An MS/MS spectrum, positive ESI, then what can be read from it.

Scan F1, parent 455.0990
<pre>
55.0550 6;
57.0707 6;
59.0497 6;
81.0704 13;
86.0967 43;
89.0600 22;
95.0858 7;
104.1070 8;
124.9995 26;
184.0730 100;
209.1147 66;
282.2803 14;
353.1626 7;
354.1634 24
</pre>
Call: Small ions: 104.1070 C5H14NO+, 95.0858 C7H11+, 89.0600 C4H9O2+, 86.0967 C5H12N+, 81.0704 C6H9+, 59.0497 C3H7O+, 57.0707 C4H9+, 55.0550 C4H7+. Often a marker: 89.0600 (polyethylene glycol unit); isomers are possible. No formula scored well. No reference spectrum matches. Elutes at 7.1 min.

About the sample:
Organism: Papio
Acquired on: Q Exactive
Preparation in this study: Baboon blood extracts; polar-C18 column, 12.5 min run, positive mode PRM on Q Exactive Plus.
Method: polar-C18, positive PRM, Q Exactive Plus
Material: blood
Title: Massive UTEP BB Pos PRM 04192019
